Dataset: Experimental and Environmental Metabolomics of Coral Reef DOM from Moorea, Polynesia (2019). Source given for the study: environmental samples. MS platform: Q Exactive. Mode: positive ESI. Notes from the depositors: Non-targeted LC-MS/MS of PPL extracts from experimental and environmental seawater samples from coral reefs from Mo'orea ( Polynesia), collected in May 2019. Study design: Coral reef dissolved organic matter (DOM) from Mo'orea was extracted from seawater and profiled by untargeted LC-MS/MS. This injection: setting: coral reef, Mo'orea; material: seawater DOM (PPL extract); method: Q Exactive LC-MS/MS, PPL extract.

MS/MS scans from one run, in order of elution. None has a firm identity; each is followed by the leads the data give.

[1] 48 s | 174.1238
81.0701 ... 3 = C6H9+ (CH7N3O2 lost); 86.0602 ... 6 = C4H8NO+ (C3H8N2O lost); 87.0442 ... 11 = C4H7O2+ (C3H9N3 lost); 96.0808 ... 3 = C6H10N+ (CH6N2O2 lost); 97.0650 ... 4 = C6H9O+ (CH7N3O lost); 98.0965 ... 14 = C6H12N+ (CH4N2O2 lost); 100.1122 ... 24 = C6H14N+ (CH2N2O2 lost); 104.0706 ... 6 = C4H10NO2+ (C3H6N2 lost); 114.0551 ... 3 = C5H8NO2+ (C2H8N2 lost); 114.0915 ... 10 = C6H12NO+ (CH4N2O lost); 114.1278 ... 7; 116.1069 ... 5 = C6H14NO+ (CH2N2O lost); 118.1227 ... 50 = C6H16NO+ (CN2O lost); 128.0707 ... 7 = C6H10NO2+ (CH6N2 lost); 130.1591 ... 3; 132.0654 ... 4; 132.1018 ... 3 = C6H14NO2+ (CH2N2 lost); 156.1385 ... 33; 156.1747 ... 11; 174.1245 ... 100 = precursor
-> Tentative composition C7H16N3O2+. Confidence 0.69.

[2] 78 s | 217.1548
79.0545 ... 2 = C6H7+; 81.0701 ... 2 = C6H9+; 83.0493 ... 2; 85.0650 ... 3 = C5H9O+; 93.0700 ... 4 = C7H9+; 95.0492 ... 4 = C6H7O+; 95.0856 ... 39 = C7H11+; 97.0649 ... 9 = C6H9O+; 99.0442 ... 5 = C5H7O2+; 101.0598 ... 2 = C5H9O2+; 107.0855 ... 2 = C8H11+; 109.0649 ... 5 = C7H9O+; 109.1015 ... 4 = C8H13+; 111.0443 ... 2 = C6H7O2+; 111.0805 ... 3 = C7H11O+; 113.0596 ... 1; 113.0962 ... 10 = C7H13O+; 119.0856 ... 2; 121.0650 ... 2 = C8H9O+ (C2H12N2O2 lost); 125.0598 ... 2 = C7H9O2+ (C3H12N2O lost); 130.0863 ... 8 = C6H12NO2+ (C4H9NO lost); 135.0805 ... 2; 137.0962 ... 14 = C9H13O+ (CH8N2O2 lost); 139.0755 ... 2 = C8H11O2+ (C2H10N2O lost); 153.0910 ... 2 = C9H13O2+ (CH8N2O lost); 155.0707 ... 3; 155.1068 ... 15 = C9H15O2+ (CH6N2O lost); 157.1003 ... 2; 157.1337 ... 7 = C8H17N2O+ (C2H4O2 lost); 158.0807 ... 3 = C7H12NO3+ (C3H9N lost); 171.1170 ... 2; 181.0861 ... 2; 182.0897 ... 3; 199.1113 ... 2; 202.0660 ... 2; 217.1552 ... 100 = precursor
-> Tentative composition C10H21N2O3+. Confidence 0.81.

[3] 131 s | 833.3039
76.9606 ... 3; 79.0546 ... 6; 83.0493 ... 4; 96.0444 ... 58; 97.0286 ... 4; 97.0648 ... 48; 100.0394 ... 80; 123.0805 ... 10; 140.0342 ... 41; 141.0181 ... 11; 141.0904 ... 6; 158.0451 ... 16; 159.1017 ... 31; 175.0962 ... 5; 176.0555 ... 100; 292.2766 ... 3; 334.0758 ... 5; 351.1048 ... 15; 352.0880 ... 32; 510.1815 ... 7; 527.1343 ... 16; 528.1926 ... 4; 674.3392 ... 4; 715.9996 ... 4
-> Low-mass fragments fit 159.1017 C8H15O3+, 158.0451 C6H8NO4+, 141.0181 C6H5O4+, 140.0342 C6H6NO3+, 100.0394 C4H6NO2+, 97.0648 C6H9O+, 96.0444 C5H6NO+, 79.0546 C6H7+. No confident formula. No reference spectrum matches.

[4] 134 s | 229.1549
79.0544 ... 15 = C6H7+; 81.0701 ... 10 = C6H9+; 84.0445 ... 9 = C4H6NO+; 86.0966 ... 18 = C5H12N+; 93.0700 ... 18 = C7H9+; 95.0492 ... 13 = C6H7O+; 95.0856 ... 32 = C7H11+; 99.0442 ... 13 = C5H7O2+; 105.0700 ... 12 = C8H9+; 107.0856 ... 48 = C8H11+; 109.0648 ... 22 = C7H9O+; 116.0707 ... 26 = C5H10NO2+; 119.0857 ... 10 = C9H11+; 121.0648 ... 9 = C8H9O+; 121.1013 ... 20; 123.0805 ... 16; 125.0963 ... 16 = C8H13O+; 133.1012 ... 17; 135.0805 ... 28; 137.0964 ... 8 = C9H13O+ (C2H8N2O2 lost); 139.0213 ... 20; 147.1172 ... 11; 149.0962 ... 11; 151.0757 ... 8 = C9H11O2+ (C2H10N2O lost); 151.1121 ... 9 = C10H15O+ (CH6N2O2 lost); 153.0914 ... 10 = C9H13O2+ (C2H8N2O lost); 161.0961 ... 8; 165.0912 ... 9 = C10H13O2+ (CH8N2O lost); 167.1068 ... 29 = C10H15O2+ (CH6N2O lost); 169.0861 ... 8 = C9H13O3+ (C2H8N2 lost); 175.1120 ... 32; 179.1067 ... 9; 183.1140 ... 12; 193.1225 ... 35; 211.1328 ... 8; 229.1552 ... 100 = precursor
-> Tentative composition C11H21N2O3+. A better scan would help confirm this. Confidence 0.76.

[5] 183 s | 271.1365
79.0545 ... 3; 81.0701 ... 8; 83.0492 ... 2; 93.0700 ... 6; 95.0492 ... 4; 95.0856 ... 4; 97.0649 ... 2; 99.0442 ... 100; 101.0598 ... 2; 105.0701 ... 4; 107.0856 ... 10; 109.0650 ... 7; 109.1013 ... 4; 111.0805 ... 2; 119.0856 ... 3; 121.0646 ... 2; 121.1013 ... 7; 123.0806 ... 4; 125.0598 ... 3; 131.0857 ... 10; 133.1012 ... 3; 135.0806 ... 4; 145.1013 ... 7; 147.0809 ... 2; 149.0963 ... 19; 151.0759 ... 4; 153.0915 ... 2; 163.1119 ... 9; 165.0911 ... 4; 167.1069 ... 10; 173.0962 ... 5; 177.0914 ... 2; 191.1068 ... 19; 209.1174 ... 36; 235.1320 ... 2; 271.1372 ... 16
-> Formula candidates: C14H23O3S+ (score 0.89, explains 100%). Assuming C14H23O3S+: peaks explained: 209.1174 C12H17O3+, 191.1068 C12H15O2+, 173.0962 C12H13O+, 167.1069 C10H15O2+, 165.0911 C10H13O2+, 163.1119 C11H15O+, 151.0759 C9H11O2+, 145.1013 C11H13+, 131.0857 C10H11+, 109.0650 C7H9O+, 107.0856 C8H11+, 99.0442 C5H7O2+, 95.0492 C6H7O+, 93.0700 C7H9+, 81.0701 C6H9+. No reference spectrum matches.

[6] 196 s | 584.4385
85.0286 ... 1; 86.0967 ... 1; 96.0809 ... 7 = C6H10N+; 97.0648 ... 1; 113.1078 ... 2 = C6H13N2+; 114.0915 ... 23 = C6H12NO+; 115.0756 ... 1; 132.1021 ... 2 = C6H14NO2+; 209.1651 ... 12 = C12H21N2O+; 210.1496 ... 1; 226.1917 ... 3 = C12H24N3O+; 227.1757 ... 10 = C12H23N2O2+; 228.1598 ... 15 = C12H22NO3+; 245.1865 ... 5 = C12H25N2O3+; 322.2491 ... 9 = C18H32N3O2+; 339.2766 ... 1 = C18H35N4O2+; 340.2599 ... 6 = C18H34N3O3+; 341.2438 ... 7 = C18H33N2O4+; 358.2702 ... 7 = C18H36N3O4+; 365.1848 ... 1; 435.3341 ... 2 = C24H43N4O3+; 453.3441 ... 5 = C24H45N4O4+; 454.3293 ... 2; 471.3549 ... 12 = C24H47N4O5+; 548.4155 ... 1; 566.1851 ... 1; 566.4264 ... 6 = C30H56N5O5+ (H2O lost); 567.4103 ... 2 = C30H55N4O6+ (NH3 lost); 584.4390 ... 100 = precursor
-> Likely NCCCCCC(=O)NCCCCCC(=O)NCCCCCC(=O)NCCCCCC(=O)NCCCCCC(=O)O (C30H57N5O6, [M+H]+). Confidence 0.80.
Chance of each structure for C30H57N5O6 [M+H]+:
  0.80 NCCCCCC(=O)NCCCCCC(=O)NCCCCCC(=O)NCCCCCC(=O)NCCCCCC(=O)O
  0.20 none of these

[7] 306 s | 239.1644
81.0701 ... 43 = C6H9+; 85.0649 ... 30 = C5H9O+; 93.0700 ... 61 = C7H9+; 95.0492 ... 43 = C6H7O+; 95.0856 ... 32 = C7H11+; 97.0649 ... 28 = C6H9O+; 99.0441 ... 100 = C5H7O2+; 105.0700 ... 27 = C8H9+; 107.0856 ... 30 = C8H11+; 109.0649 ... 56 = C7H9O+; 111.0805 ... 61 = C7H11O+; 119.0857 ... 35 = C9H11+; 121.0649 ... 30 = C8H9O+; 121.1012 ... 25; 123.0805 ... 46; 125.0599 ... 24 = C7H9O2+; 125.0962 ... 28 = C8H13O+; 133.1013 ... 59; 135.0805 ... 38; 137.0598 ... 37 = C8H9O2+; 137.0961 ... 29 = C9H13O+; 139.0754 ... 29 = C8H11O2+; 145.1012 ... 54 = C11H13+ (C3H10O3 lost); 151.0755 ... 43 = C9H11O2+ (C5H12O lost); 151.1119 ... 41 = C10H15O+ (C4H8O2 lost); 161.0962 ... 50 = C11H13O+ (C3H10O2 lost); 163.0755 ... 57; 163.1118 ... 42 = C11H15O+ (C3H8O2 lost); 165.0912 ... 25 = C10H13O2+ (C4H10O lost); 175.1120 ... 31 = C12H15O+ (C2H8O2 lost); 179.1068 ... 64 = C11H15O2+ (C3H8O lost); 181.0861 ... 31 = C10H13O3+ (C4H10 lost); 203.1067 ... 45; 203.1432 ... 42 = C14H19O+ (2 H2O lost); 221.1180 ... 64; 221.1535 ... 80 = C14H21O2+ (H2O lost)
-> C14H23O3+; most likely C14H22O3 as [M+H]+. No structure assigned. Confidence 0.71.

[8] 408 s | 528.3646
89.0598 ... 2; 99.0442 ... 4 = C5H7O2+; 109.1013 ... 6 = C8H13+; 125.0963 ... 2; 137.0961 ... 3; 153.1388 ... 6 = C9H17N2+; 154.1228 ... 100 = C9H16NO+; 168.1386 ... 4; 170.1177 ... 7 = C9H16NO2+; 171.1494 ... 87 = C9H19N2O+; 172.1334 ... 5 = C9H18NO2+; 185.1649 ... 2; 305.2227 ... 13 = C18H29N2O2+; 306.2070 ... 6 = C18H28NO3+; 323.2332 ... 27 = C18H31N2O3+; 324.2177 ... 4; 341.2440 ... 54 = C18H33N2O4+
-> C27H50N3O7+; most likely C27H49N3O7 as [M+H]+. No structure assigned. A better scan would help confirm this. Confidence 0.80.

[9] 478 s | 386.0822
81.0701 ... 10 = C6H9+; 95.0856 ... 15 = C7H11+; 97.0649 ... 9 = C6H9O+; 99.0442 ... 3; 101.0598 ... 4; 109.0648 ... 3; 113.0962 ... 3; 119.0492 ... 3; 120.0526 ... 3; 123.0805 ... 22; 124.0884 ... 2; 127.0754 ... 2; 141.0911 ... 100 = C8H13O2+; 153.0912 ... 2; 167.1068 ... 2; 192.1383 ... 5 = C12H18NO+; 193.1418 ... 12; 194.1447 ... 11; 195.1476 ... 5; 210.9616 ... 2; 250.9930 ... 6 = C12H8ClO2S+; 269.0035 ... 39 = C12H10ClO3S+; 333.2066 ... 3; 351.2172 ... 4
-> Tentative composition C17H21ClNO5S+. Confidence 0.52.

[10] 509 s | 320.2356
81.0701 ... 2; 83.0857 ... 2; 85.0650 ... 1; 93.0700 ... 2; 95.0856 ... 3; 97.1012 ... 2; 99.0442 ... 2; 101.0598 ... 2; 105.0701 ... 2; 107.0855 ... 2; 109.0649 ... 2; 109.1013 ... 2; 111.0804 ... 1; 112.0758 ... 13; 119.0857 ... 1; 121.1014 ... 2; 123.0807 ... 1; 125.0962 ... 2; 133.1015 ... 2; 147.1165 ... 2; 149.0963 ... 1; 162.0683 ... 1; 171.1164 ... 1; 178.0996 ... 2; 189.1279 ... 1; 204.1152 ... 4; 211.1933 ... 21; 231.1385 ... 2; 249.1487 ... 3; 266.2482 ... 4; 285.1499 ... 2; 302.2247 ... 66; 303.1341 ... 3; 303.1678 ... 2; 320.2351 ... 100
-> Neutral losses: H2O to 302.2247. Low-mass fragments fit 112.0758 C6H10NO+, 95.0856 C7H11+. Formula candidates: C17H35ClNO2+ (score 0.09, explains 90%). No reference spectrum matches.

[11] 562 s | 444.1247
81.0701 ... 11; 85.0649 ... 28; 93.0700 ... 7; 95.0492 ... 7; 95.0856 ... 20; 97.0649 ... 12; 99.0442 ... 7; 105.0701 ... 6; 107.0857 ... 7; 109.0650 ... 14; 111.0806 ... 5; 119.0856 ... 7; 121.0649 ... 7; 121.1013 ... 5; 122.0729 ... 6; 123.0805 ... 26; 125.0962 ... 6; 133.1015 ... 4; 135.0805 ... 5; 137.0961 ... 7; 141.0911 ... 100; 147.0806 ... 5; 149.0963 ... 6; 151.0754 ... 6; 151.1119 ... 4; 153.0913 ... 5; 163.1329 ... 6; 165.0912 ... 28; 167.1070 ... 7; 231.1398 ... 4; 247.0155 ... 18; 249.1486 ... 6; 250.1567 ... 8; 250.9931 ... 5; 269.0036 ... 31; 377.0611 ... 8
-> Formula candidates: C17H22N3O11+ (score 0.73, explains 95%). The first would be C17H21N3O11 as [M+H]+. Assuming C17H22N3O11+: assigned ions: 377.0611 C16H13N2O9+, 269.0036 C9H5N2O8+, 249.1486 C15H21O3+, 167.1070 C10H15O2+, 165.0912 C10H13O2+, 153.0913 C9H13O2+, 151.1119 C10H15O+, 151.0754 C9H11O2+, 147.0806 C10H11O+, 141.0911 C8H13O2+, 137.0961 C9H13O+, 125.0962 C8H13O+, 121.0649 C8H9O+, 119.0856 C9H11+, 111.0806 C7H11O+, 109.0650 C7H9O+, 107.0857 C8H11+, 105.0701 C8H9+, 99.0442 C5H7O2+, 97.0649 C6H9O+, 95.0856 C7H11+, 95.0492 C6H7O+, 93.0700 C7H9+, 85.0649 C5H9O+, 81.0701 C6H9+. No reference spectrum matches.

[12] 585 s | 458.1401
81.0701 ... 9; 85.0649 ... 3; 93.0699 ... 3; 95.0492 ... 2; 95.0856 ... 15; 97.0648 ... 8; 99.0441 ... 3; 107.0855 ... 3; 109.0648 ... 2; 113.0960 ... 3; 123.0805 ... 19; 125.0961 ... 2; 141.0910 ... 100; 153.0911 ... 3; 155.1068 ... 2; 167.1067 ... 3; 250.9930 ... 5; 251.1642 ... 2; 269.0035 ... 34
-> Low-mass fragments fit 141.0910 C8H13O2+, 97.0648 C6H9O+, 95.0856 C7H11+, 81.0701 C6H9+. Formula candidates: C18H24N3O11+ (score 0.20, explains 100%). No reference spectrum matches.

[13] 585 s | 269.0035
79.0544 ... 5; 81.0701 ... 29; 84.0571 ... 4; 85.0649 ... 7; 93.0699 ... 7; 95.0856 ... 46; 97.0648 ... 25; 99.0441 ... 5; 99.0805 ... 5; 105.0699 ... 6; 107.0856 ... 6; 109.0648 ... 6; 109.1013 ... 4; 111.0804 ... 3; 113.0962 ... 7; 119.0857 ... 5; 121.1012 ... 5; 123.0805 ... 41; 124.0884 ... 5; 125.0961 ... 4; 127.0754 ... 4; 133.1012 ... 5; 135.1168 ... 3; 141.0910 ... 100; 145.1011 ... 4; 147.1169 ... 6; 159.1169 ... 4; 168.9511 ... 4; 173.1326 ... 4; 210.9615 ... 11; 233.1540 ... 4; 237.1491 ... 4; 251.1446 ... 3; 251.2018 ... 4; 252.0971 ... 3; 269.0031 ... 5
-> No confident formula. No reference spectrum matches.

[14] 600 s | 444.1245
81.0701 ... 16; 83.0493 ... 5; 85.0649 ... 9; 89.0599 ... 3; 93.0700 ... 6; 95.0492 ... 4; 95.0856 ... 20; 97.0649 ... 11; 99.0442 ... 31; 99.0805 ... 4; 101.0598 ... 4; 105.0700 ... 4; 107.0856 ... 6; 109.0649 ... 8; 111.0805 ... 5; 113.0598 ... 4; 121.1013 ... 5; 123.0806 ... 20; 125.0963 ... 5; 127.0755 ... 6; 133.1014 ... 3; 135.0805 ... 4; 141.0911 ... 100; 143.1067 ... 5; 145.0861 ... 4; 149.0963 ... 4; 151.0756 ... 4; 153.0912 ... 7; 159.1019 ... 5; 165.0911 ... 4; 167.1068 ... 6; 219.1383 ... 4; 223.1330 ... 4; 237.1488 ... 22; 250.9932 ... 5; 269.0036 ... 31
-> Low-mass fragments fit 167.1068 C10H15O2+, 153.0912 C9H13O2+, 141.0911 C8H13O2+, 127.0755 C7H11O2+, 125.0963 C8H13O+, 109.0649 C7H9O+, 107.0856 C8H11+, 99.0442 C5H7O2+, 97.0649 C6H9O+, 95.0856 C7H11+, 93.0700 C7H9+, 85.0649 C5H9O+, 81.0701 C6H9+. Formula candidates: C17H22N3O11+ (score 0.19, explains 100%). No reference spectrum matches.

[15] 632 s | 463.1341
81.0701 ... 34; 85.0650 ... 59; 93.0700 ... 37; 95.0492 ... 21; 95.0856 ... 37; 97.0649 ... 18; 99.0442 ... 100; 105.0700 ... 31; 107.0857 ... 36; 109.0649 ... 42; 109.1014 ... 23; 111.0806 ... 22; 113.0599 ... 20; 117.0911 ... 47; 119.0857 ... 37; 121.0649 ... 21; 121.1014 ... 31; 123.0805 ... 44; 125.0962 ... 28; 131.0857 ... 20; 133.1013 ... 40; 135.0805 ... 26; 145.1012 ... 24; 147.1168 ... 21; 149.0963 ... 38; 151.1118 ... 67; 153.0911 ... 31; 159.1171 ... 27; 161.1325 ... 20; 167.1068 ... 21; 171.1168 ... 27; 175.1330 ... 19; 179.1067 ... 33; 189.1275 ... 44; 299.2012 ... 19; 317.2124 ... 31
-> Low-mass fragments fit 171.1168 C13H15+, 167.1068 C10H15O2+, 161.1325 C12H17+, 159.1171 C12H15+, 153.0911 C9H13O2+, 151.1118 C10H15O+, 147.1168 C11H15+, 145.1012 C11H13+, 131.0857 C10H11+, 125.0962 C8H13O+, 121.0649 C8H9O+, 119.0857 C9H11+, 117.0911 C6H13O2+, 113.0599 C6H9O2+, 111.0806 C7H11O+, 109.1014 C8H13+, 109.0649 C7H9O+, 107.0857 C8H11+, 105.0700 C8H9+, 99.0442 C5H7O2+, 97.0649 C6H9O+, 95.0856 C7H11+, 95.0492 C6H7O+, 93.0700 C7H9+, 85.0650 C5H9O+, 81.0701 C6H9+. Formula candidates: C21H23N2O10+ (score 0.14, explains 96%). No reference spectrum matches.

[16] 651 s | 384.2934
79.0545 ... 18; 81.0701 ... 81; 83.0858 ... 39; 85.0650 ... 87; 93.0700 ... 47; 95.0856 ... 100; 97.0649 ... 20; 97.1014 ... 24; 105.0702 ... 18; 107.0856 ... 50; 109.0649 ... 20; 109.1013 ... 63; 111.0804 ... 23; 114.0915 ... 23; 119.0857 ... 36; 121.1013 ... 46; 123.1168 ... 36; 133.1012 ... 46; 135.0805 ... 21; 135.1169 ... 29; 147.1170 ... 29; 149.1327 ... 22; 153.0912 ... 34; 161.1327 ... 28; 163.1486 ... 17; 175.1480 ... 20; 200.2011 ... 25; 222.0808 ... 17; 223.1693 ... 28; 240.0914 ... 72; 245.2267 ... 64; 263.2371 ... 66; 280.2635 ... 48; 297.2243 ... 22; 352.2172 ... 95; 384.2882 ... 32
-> Low-mass fragments fit 163.1486 C12H19+, 161.1327 C12H17+, 153.0912 C9H13O2+, 149.1327 C11H17+, 147.1170 C11H15+, 135.1169 C10H15+, 123.1168 C9H15+, 119.0857 C9H11+, 114.0915 C6H12NO+, 111.0804 C7H11O+, 109.1013 C8H13+, 109.0649 C7H9O+, 107.0856 C8H11+, 105.0702 C8H9+, 97.1014 C7H13+, 97.0649 C6H9O+, 95.0856 C7H11+, 93.0700 C7H9+, 85.0650 C5H9O+, 83.0858 C6H11+, 81.0701 C6H9+, 79.0545 C6H7+. No confident formula. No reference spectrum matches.

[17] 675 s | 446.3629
81.0702 ... 5 = C6H9+; 85.0649 ... 2; 91.0579 ... 3; 95.0855 ... 4; 103.0754 ... 4 = C5H11O2+; 109.1013 ... 6 = C8H13+; 137.1326 ... 3; 149.0963 ... 8; 166.1228 ... 11 = C10H16NO+; 167.1076 ... 3; 173.1184 ... 2; 175.1485 ... 2; 183.1025 ... 2; 199.1330 ... 100 = C11H19O3+; 228.1960 ... 3; 275.1857 ... 14; 360.0292 ... 5
-> C28H48NO3+; most likely C28H47NO3 as [M+H]+. No structure assigned. Confidence 0.78.

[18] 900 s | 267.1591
93.0700 ... 31 = C7H9+; 95.0492 ... 35 = C6H7O+; 95.0856 ... 28 = C7H11+; 99.0442 ... 67 = C5H7O2+; 105.0700 ... 25 = C8H9+; 107.0855 ... 45 = C8H11+; 109.0649 ... 53 = C7H9O+; 119.0858 ... 28 = C9H11+; 121.1014 ... 30; 123.0804 ... 49; 131.0862 ... 23 = C10H11+; 133.1016 ... 33; 135.0802 ... 27; 145.1014 ... 39 = C11H13+; 147.1167 ... 23 = C11H15+; 149.0964 ... 47; 161.0964 ... 41 = C11H13O+; 163.1127 ... 22 = C11H15O+; 165.0910 ... 28 = C10H13O2+; 167.1072 ... 33 = C10H15O2+; 171.1171 ... 39 = C13H15+ (C2H8O4 lost); 173.0965 ... 30 = C12H13O+ (C3H10O3 lost); 179.1071 ... 28 = C11H15O2+ (C4H8O2 lost); 185.1327 ... 34 = C14H17+ (CH6O4 lost); 189.0919 ... 29 = C12H13O2+ (C3H10O2 lost); 189.1273 ... 58 = C13H17O+ (C2H6O3 lost); 191.1067 ... 55 = C12H15O2+ (C3H8O2 lost); 200.1565 ... 24; 203.1430 ... 35 = C14H19O+ (CH2O2 + H2O lost); 207.1378 ... 28 = C13H19O2+ (C2H4O2 lost); 209.1174 ... 59 = C12H17O3+ (C3H6O lost); 213.1285 ... 28 = C15H17O+ (3 H2O lost); 221.1162 ... 26; 231.1384 ... 86 = C15H19O2+ (2 H2O lost); 249.1505 ... 100; 267.1606 ... 47 = precursor
-> Ion formula C15H23O4+; adduct and structure open. Confidence 1.00.
Chance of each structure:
  0.05 Dihydroartemisinin, CC1CCC2C(C)C(O)OC3OC4(C)CCC1C32OO4 as [M+H-H2O]+
  0.05 CC1=COC2OC3(C)CCC4C(C)CCC1C24OO3 as [M+H]+
  0.90 none of these
